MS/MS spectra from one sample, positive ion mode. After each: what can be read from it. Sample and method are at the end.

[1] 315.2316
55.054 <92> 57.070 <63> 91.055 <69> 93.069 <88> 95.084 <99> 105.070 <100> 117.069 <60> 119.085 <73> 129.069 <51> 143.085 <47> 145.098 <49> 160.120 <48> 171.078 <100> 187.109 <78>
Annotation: Ion formula C21H31O2+; adduct and structure open. Much of the strong signal is not assigned to this ion. tR 4.5 min.

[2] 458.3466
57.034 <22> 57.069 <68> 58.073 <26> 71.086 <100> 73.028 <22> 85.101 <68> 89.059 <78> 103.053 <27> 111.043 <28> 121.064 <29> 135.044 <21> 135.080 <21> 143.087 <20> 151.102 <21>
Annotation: Tentative composition C25H48NO6+. This scan alone may not settle the call. Confidence 0.74. tR 4.5 min.
Fragment ions: 57.034 C3H5O+ | 57.069 C4H9+ | 71.086 C5H11+ | 73.028 C3H5O2+ | 85.101 C6H13+ | 103.053 C8H7+ | 111.043 C6H7O2+ | 121.064 C8H9O+ | 135.044 C8H7O2+ | 135.080 C9H11O+
Possible structures for C25H44O6 [M+NH4]+ (probability): CCCCCCCCCc1ccc(OCCOCCOCCOCCOCCO)cc1 0.28 | CCCCCCCCCc1ccccc1OCCOCCOCCOCCOCCO 0.03 | other 0.69

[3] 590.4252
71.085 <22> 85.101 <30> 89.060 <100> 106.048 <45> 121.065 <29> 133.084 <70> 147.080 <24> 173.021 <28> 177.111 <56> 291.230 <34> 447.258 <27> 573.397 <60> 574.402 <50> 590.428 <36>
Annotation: Likely CCCCCCCCCc1ccc(OCCOCCOCCOCCOCCOCCOCCOCCO)cc1 (C31H56O9, [M+NH4]+). Likely class: Phenol ethers. Confidence 0.71. tR 4.3 min.
Fragment ions: 71.085 C5H11+ from *CCCCC | 85.101 C6H13+ from *CCCCCC | 121.065 C8H9O+ | 147.080 C10H11O+ | 291.230 C19H31O2+ from *CCOCCOc1ccc(CCCCCCCCC)cc1 | 447.258 C22H39O9+ from *c1ccc(OCCOCCOCCOCCOCCOCCOCCOCCO)cc1 | 573.397 C31H57O9+ (loss of NH3) | 590.428 C31H60NO9+ precursor
Possible structures for C31H56O9 [M+NH4]+ (probability): CCCCCCCCCc1ccc(OCCOCCOCCOCCOCCOCCOCCOCCO)cc1 0.71 | other 0.29

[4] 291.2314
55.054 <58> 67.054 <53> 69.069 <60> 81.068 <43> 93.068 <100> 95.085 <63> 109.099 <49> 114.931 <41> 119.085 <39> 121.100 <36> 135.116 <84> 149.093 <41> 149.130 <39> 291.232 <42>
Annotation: Ion formula C19H31O2+; adduct and structure open. This scan alone may not settle the call. Confidence 0.97. tR 4.5 min.
Fragment ions: 55.054 C4H7+ | 67.054 C5H7+ | 69.069 C5H9+ | 95.085 C7H11+ | 119.085 C9H11+ | 121.100 C9H13+ | 135.116 C10H15+ | 291.232 C19H31O2+ precursor

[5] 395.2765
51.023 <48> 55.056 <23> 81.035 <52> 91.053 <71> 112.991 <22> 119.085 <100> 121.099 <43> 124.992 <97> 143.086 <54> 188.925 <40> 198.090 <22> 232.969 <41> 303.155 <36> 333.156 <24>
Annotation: Low-mass fragments fit 119.085 C9H11+, 91.053 C7H7+, 51.023 C4H3+. Possible markers: 91.053 (benzyl or tropylium). tR 4.2 min.

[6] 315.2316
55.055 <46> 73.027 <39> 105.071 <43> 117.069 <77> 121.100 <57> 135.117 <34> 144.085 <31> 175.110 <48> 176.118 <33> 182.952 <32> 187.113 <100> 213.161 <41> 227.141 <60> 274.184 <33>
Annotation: Tentative composition C21H31O2+. tR 4.5 min.

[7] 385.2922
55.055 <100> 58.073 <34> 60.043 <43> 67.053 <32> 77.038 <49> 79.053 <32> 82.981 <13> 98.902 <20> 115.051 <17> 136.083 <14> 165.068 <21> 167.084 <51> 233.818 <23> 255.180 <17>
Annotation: Low-mass fragments fit 79.053 C6H7+, 77.038 C6H5+, 55.055 C4H7+. tR 4.5 min.

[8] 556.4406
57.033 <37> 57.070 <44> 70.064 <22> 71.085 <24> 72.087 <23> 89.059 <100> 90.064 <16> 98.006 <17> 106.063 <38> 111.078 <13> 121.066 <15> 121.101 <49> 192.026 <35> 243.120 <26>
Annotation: Tentative composition C28H62NO9+. Confidence 0.90. tR 4.4 min.
Fragment ions: 57.033 C3H5O+ | 57.070 C4H9+ | 71.085 C5H11+ | 89.059 C4H9O2+ | 121.101 C9H13+ | 243.120 C12H19O5+

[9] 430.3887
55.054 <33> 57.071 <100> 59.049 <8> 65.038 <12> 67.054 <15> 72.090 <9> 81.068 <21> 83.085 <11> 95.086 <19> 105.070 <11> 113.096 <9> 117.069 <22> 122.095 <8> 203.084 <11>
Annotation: Tentative composition C25H52NO4+. Confidence 0.54. tR 4.3 min.
Fragment ions: 55.054 C4H7+ | 57.071 C4H9+ | 59.049 C3H7O+ | 65.038 C5H5+ | 67.054 C5H7+ | 83.085 C6H11+ | 95.086 C7H11+ | 105.070 C8H9+ | 113.096 C7H13O+ | 117.069 C9H9+ | 122.095 C8H12N+

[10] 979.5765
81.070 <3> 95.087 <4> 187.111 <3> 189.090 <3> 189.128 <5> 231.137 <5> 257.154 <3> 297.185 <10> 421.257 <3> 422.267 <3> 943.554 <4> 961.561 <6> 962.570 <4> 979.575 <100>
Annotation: Mass differences fit H2O to 961.561, 2 H2O to 943.554. Low-mass fragments fit 81.070 C6H9+. tR 4.3 min.

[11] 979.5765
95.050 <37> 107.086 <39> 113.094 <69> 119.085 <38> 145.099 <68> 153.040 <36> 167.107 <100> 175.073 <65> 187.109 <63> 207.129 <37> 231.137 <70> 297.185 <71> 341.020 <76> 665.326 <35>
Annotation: Low-mass fragments fit 119.085 C9H11+, 107.086 C8H11+. tR 4.4 min.

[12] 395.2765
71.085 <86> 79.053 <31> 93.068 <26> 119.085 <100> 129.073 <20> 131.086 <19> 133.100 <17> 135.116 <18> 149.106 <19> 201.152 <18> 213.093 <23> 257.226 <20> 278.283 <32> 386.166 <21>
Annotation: Low-mass fragments fit 149.106 C9H13N2+, 135.116 C10H15+, 133.100 C10H13+, 119.085 C9H11+, 71.085 C5H11+. tR 4.2 min.

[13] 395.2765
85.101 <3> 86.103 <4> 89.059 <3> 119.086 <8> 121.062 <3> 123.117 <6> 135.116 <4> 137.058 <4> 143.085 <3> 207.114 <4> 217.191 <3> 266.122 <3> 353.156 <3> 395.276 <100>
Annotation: Low-mass fragments fit 143.085 C11H11+, 135.116 C10H15+, 123.117 C9H15+, 119.086 C9H11+, 89.059 C4H9O2+, 85.101 C6H13+. Possible markers: 89.059 (polyethylene glycol unit). tR 4.2 min.

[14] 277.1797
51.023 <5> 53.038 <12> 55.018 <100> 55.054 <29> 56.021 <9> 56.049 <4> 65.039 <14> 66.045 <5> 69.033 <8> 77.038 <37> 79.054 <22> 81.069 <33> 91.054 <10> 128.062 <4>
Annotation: Likely formula C17H24O3 ([M+H]+, ion C17H25O3+). Confidence 0.76. tR 4.3 min.
Fragment ions: 51.023 C4H3+ | 53.038 C4H5+ | 55.018 C3H3O+ | 55.054 C4H7+ | 65.039 C5H5+ | 69.033 C4H5O+ | 77.038 C6H5+ | 79.054 C6H7+ | 81.069 C6H9+ | 91.054 C7H7+

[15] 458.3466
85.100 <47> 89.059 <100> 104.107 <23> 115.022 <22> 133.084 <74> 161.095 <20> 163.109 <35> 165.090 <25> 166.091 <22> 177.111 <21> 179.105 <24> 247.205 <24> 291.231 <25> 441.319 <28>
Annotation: Tentative composition C25H48NO6+. Likely class: Phenol ethers. Confidence 0.74. tR 4.5 min.
Fragment ions: 85.100 C6H13+ | 161.095 C11H13O+ | 165.090 C10H13O2+ | 179.105 C11H15O2+ | 247.205 C17H27O+ | 441.319 C25H45O6+ (loss of NH3)

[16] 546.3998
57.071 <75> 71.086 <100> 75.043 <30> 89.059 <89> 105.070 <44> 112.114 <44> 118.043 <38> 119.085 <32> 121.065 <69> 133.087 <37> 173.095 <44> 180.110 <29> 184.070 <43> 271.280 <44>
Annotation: Low-mass fragments fit 121.065 C8H9O+, 119.085 C9H11+, 105.070 C8H9+, 89.059 C4H9O2+, 75.043 C3H7O2+, 71.086 C5H11+. Possible markers: 89.059 (polyethylene glycol unit). tR 4.5 min.

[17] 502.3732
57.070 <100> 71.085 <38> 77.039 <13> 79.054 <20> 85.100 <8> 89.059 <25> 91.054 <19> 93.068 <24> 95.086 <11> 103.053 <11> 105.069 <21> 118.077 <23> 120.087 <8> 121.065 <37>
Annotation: Tentative composition C27H52NO7+. This scan alone may not settle the call. Confidence 0.82. tR 4.4 min.
Fragment ions: 57.070 C4H9+ | 71.085 C5H11+ | 77.039 C6H5+ | 79.054 C6H7+ | 85.100 C6H13+ | 91.054 C7H7+ | 95.086 C7H11+ | 103.053 C8H7+ | 105.069 C8H9+ | 118.077 C9H10+• | 121.065 C8H9O+
Possible structures for C27H48O7 [M+NH4]+ (probability): CCCCCCCCCc1ccc(OCCOCCOCCOCCOCCOCCO)cc1 0.27 | CCCCCCCCCc1ccccc1OCCOCCOCCOCCOCCOCCO 0.14 | CCCCCCC(C)(C)c1ccc(OCCOCCOCCOCCOCCOCCO)cc1 0.03 | other 0.56

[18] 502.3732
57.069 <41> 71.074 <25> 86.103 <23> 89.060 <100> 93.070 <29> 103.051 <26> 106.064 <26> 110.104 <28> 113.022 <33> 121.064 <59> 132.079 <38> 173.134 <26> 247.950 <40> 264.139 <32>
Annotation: Tentative composition C27H52NO7+. tR 4.4 min.

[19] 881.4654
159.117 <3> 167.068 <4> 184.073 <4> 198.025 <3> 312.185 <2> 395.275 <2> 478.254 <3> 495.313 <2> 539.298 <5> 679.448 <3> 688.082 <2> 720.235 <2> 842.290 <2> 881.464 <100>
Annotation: Low-mass fragments fit 159.117 C12H15+. tR 4.2 min.

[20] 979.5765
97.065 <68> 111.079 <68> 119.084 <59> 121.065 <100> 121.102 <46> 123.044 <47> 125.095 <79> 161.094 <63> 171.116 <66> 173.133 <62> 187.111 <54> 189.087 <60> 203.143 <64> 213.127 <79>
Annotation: Low-mass fragments fit 171.116 C13H15+, 123.044 C7H7O2+, 121.065 C8H9O+, 97.065 C6H9O+. tR 4.3 min.

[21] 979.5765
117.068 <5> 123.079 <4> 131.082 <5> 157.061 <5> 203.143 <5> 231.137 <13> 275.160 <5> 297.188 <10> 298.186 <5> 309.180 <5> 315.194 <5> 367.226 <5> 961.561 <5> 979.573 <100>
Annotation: Mass differences fit H2O to 961.561. tR 4.3 min.

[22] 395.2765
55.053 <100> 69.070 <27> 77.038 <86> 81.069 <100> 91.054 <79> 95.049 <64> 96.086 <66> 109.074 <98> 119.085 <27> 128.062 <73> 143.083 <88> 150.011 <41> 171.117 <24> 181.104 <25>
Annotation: Low-mass fragments fit 119.085 C9H11+, 95.049 C6H7O+, 91.054 C7H7+, 81.069 C6H9+, 77.038 C6H5+, 69.070 C5H9+, 55.053 C4H7+. Possible markers: 91.054 (benzyl or tropylium). tR 4.1 min.

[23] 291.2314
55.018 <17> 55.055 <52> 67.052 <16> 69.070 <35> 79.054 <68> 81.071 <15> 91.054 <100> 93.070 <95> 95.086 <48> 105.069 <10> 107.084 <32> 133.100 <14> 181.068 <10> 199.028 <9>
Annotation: Ion formula C19H31O2+; adduct and structure open. This scan alone may not settle the call. Confidence 0.92. tR 4.5 min.
Fragment ions: 55.018 C3H3O+ | 55.055 C4H7+ | 69.070 C5H9+ | 79.054 C6H7+ | 91.054 C7H7+ | 93.070 C7H9+ | 95.086 C7H11+ | 105.069 C8H9+

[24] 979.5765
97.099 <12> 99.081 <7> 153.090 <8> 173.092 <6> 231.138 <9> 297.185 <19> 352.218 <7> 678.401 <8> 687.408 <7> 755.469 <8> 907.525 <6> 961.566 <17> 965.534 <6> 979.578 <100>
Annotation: Mass differences fit H2O to 961.566. Low-mass fragments fit 99.081 C6H11O+. tR 4.3 min.

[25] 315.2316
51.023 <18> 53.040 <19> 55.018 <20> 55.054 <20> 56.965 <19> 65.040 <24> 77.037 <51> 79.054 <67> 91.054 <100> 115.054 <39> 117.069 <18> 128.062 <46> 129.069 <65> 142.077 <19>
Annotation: Likely formula C21H30O2 ([M+H]+, ion C21H31O2+). Confidence 0.83. tR 4.5 min.
Fragment ions: 51.023 C4H3+ | 55.018 C3H3O+ | 55.054 C4H7+ | 77.037 C6H5+ | 79.054 C6H7+ | 91.054 C7H7+ | 115.054 C9H7+ | 117.069 C9H9+ | 128.062 C10H8+• | 129.069 C10H9+ | 142.077 C11H10+•
Possible structures for C21H30O2 [M+H]+ (probability): C=CC1(O)CCC2C3CCC4=CC(=O)CCC4C3CCC21CC 0.08 | delta9-Tetrahydrocannabinol, CCCCCc1cc(O)c2c(c1)OC(C)(C)C1CCC(C)=CC21 0.05 | other 0.87

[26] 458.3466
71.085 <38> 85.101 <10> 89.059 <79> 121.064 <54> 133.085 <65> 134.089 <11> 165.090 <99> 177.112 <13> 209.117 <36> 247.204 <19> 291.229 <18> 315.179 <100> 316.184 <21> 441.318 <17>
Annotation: [M+NH4]+ of C25H44O6; a weak lead is CCCCCCCCCc1ccc(OCCOCCOCCOCCOCCO)cc1 or something close to it. Likely class: Benzene and substituted derivatives. Confidence 0.51. tR 4.4 min.
Fragment ions: 71.085 C5H11+ | 85.101 C6H13+ | 121.064 C8H9O+ | 165.090 C10H13O2+ | 209.117 C12H17O3+ | 247.204 C17H27O+ | 315.179 C16H27O6+ | 441.318 C25H45O6+ (loss of NH3)
Possible structures for C25H44O6 [M+NH4]+ (probability): CCCCCCC(C)(C)c1ccc(OCCOCCOCCOCCOCCO)cc1 0.28 | CCCCCCCCCc1ccc(OCCOCCOCCOCCOCCO)cc1 0.14 | other 0.58

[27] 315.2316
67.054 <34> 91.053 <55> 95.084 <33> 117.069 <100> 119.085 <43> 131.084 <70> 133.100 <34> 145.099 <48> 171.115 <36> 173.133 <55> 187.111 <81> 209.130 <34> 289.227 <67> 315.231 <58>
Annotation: Tentative composition C21H31O2+. Confidence 0.69. tR 4.5 min.
Fragment ions: 67.054 C5H7+ | 91.053 C7H7+ | 117.069 C9H9+ | 119.085 C9H11+ | 131.084 C10H11+ | 133.100 C10H13+ | 173.133 C13H17+ | 187.111 C13H15O+ | 315.231 C21H31O2+ precursor

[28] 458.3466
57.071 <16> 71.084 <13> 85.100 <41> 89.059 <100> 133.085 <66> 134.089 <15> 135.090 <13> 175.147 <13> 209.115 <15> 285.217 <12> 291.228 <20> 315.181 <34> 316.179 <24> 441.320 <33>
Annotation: Likely formula C25H44O6 ([M+NH4]+, ion C25H48NO6+). Likely class: Phenol ethers. Confidence 0.78. tR 4.5 min.
Fragment ions: 57.071 C4H9+ | 85.100 C6H13+ | 175.147 C13H19+ | 441.320 C25H45O6+ (loss of NH3)
Possible structures for C25H44O6 [M+NH4]+ (probability): CCCCCCCCCc1ccc(OCCOCCOCCOCCOCCO)cc1 0.46 | CCCCCCCCCc1ccccc1OCCOCCOCCOCCOCCO 0.06 | CC(C)CCCCCCc1ccc(OCCOCCOCCOCCOCCO)cc1 0.03 | other 0.45

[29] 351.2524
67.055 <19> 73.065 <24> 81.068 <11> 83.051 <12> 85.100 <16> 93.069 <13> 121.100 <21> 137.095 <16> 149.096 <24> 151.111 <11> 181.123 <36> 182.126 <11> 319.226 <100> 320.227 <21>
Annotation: Tentative composition C21H35O4+. Confidence 0.86. tR 4.3 min.
Fragment ions: 67.055 C5H7+ | 73.065 C4H9O+ | 85.100 C6H13+ | 93.069 C7H9+ | 137.095 C9H13O+ | 149.096 C10H13O+ | 151.111 C10H15O+ | 319.226 C20H31O3+ (loss of CH4O)
Possible structures for C21H34O4 [M+H]+ (probability): COC1CCC2(C)C(CCC3C4CCC(OC(C)=O)C4(C)CCC32)O1 0.10 | other 0.90

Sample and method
Organism: Tunicata
Instrument: 6545 Q-TOF LC/MS
Preparation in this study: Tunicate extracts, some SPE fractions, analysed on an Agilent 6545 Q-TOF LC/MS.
Method: Agilent 6545 Q-TOF LC/MS
Material: tunicate
Study: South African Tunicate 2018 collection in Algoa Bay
